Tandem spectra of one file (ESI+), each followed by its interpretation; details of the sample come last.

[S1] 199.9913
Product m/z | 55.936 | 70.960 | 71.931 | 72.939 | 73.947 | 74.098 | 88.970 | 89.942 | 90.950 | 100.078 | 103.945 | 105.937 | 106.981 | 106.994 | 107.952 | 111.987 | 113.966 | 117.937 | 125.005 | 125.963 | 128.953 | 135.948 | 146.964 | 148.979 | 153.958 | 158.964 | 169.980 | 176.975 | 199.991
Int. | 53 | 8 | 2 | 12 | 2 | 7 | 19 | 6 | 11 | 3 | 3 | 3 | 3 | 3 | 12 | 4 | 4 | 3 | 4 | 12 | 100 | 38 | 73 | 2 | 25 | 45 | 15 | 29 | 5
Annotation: Likely inorganic or metal-containing ion. (p = 0.80). RT = 8.4 min

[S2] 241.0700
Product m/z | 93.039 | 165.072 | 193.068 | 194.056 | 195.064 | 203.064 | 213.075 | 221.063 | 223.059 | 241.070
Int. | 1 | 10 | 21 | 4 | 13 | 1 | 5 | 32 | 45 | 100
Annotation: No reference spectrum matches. No formula scored well. Neutral losses: CO to 213.075, CH4S to 193.068. RT = 8.2 min

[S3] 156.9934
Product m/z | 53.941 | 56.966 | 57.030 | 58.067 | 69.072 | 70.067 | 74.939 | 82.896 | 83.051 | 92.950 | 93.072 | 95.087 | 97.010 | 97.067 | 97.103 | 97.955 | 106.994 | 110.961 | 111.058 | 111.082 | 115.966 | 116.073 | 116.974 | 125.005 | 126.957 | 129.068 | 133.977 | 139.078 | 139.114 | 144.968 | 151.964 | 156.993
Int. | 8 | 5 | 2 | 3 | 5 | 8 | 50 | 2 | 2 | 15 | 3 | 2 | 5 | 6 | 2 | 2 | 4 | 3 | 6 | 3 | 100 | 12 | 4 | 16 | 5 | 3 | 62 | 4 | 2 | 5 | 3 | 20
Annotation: Likely inorganic or metal-containing ion. (p = 0.80). RT = 7.5 min

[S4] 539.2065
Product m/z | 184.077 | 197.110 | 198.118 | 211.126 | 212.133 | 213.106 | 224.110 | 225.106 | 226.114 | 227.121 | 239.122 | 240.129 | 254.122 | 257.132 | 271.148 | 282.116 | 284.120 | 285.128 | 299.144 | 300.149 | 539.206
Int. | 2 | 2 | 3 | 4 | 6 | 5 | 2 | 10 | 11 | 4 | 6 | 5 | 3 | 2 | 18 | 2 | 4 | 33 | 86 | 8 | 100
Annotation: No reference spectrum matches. No formula scored well. RT = 9.2 min

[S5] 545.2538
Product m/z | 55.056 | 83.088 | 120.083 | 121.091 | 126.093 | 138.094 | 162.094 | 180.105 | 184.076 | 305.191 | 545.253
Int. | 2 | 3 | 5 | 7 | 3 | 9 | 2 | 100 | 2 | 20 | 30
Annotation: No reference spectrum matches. Tentative formulas, best first: C29H36F3N4OS+ (score 0.13, explains 52%). RT = 8.4 min

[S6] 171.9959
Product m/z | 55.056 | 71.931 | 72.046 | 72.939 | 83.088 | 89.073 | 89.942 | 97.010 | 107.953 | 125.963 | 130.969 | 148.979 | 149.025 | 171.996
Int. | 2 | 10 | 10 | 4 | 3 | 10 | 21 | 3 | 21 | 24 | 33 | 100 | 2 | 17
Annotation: Likely inorganic or metal-containing ion. (p = 0.80). RT = 8.4 min

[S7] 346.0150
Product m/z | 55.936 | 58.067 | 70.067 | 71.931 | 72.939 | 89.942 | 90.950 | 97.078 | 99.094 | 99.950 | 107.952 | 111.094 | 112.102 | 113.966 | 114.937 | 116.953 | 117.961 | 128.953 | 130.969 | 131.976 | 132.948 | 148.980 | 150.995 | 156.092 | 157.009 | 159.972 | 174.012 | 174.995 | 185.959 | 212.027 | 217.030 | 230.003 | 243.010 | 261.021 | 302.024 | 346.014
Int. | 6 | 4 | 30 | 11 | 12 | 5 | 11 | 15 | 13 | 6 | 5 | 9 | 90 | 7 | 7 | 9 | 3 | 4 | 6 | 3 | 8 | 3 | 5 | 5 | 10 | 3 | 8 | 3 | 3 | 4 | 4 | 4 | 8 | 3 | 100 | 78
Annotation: Probably not a sample metabolite as such: calcium adduct ion, CaC15H13NO4Cl+. (p = 0.61). RT = 8.6 min

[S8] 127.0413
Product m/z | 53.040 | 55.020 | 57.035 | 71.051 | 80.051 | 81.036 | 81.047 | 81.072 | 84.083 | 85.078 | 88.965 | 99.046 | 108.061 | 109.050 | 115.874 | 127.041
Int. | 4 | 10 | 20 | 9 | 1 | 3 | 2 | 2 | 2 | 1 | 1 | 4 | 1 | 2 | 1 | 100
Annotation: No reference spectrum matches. No formula scored well. Neutral losses: CO to 99.046, CH2O2 to 81.036, C2H2O3 to 53.040. RT = 7.8 min

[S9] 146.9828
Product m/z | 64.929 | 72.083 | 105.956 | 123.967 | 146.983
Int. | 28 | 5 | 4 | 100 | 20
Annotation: Likely inorganic or metal-containing ion. (p = 0.80). RT = 8.5 min

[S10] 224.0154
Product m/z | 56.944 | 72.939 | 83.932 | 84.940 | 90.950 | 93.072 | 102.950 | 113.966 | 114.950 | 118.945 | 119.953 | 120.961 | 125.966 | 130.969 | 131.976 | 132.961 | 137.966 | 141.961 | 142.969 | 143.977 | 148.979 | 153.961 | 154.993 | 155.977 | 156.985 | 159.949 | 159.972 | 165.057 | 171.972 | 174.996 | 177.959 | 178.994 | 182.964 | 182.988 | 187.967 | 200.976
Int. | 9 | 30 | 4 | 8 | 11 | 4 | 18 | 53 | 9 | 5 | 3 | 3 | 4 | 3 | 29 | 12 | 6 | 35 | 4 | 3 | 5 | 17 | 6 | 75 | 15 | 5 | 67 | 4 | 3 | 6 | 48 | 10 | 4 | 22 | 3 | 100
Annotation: Likely inorganic or metal-containing ion. (p = 0.80). RT = 9.0 min

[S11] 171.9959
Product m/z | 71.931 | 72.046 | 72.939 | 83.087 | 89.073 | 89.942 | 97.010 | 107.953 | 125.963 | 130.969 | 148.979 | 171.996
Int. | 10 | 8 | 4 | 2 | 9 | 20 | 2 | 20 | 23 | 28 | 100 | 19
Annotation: Likely inorganic or metal-containing ion. (p = 0.80). RT = 9.1 min

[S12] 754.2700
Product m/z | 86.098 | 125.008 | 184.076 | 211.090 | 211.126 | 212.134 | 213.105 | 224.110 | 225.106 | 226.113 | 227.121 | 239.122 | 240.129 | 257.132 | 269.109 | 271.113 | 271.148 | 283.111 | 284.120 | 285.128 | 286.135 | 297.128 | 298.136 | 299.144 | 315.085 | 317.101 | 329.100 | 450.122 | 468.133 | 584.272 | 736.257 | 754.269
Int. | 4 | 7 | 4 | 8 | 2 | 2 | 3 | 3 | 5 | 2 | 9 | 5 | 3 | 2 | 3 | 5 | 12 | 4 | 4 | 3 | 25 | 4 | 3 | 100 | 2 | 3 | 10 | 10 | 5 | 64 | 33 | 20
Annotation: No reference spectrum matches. No formula scored well. RT = 8.3 min

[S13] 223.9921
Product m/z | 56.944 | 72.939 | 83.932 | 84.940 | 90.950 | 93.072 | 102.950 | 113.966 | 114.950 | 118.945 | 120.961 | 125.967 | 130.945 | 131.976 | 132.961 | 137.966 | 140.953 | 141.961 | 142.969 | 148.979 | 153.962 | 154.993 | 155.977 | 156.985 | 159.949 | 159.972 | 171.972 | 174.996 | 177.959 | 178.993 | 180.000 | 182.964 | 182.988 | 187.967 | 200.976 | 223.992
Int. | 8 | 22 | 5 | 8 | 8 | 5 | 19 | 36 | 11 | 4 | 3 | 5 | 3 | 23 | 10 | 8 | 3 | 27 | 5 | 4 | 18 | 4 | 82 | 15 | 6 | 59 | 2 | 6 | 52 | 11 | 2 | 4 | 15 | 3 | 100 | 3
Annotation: Likely inorganic or metal-containing ion. (p = 0.80). RT = 8.6 min

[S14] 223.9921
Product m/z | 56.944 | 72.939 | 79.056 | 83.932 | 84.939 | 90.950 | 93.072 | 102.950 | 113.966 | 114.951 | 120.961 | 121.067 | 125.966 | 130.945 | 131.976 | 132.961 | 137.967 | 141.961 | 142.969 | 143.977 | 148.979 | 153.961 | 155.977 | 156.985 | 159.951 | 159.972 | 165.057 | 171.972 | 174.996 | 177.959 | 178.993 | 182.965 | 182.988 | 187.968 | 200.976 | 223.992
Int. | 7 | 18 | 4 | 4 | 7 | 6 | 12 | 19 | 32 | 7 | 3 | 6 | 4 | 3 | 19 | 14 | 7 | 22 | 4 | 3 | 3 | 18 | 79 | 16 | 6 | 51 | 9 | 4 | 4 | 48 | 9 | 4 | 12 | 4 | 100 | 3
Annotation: Likely inorganic or metal-containing ion. (p = 0.80). RT = 7.7 min

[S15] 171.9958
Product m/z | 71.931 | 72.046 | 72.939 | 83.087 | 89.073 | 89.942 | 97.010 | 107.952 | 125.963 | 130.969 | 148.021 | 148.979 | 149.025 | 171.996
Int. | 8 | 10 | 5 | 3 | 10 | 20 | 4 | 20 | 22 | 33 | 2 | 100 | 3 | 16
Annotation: Likely inorganic or metal-containing ion. (p = 0.80). RT = 7.8 min

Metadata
Source: Homo sapiens
Study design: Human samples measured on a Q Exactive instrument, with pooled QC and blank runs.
Sample metadata: method: Q Exactive
Project: data grenoble-08-06-2020-blabla
Accession: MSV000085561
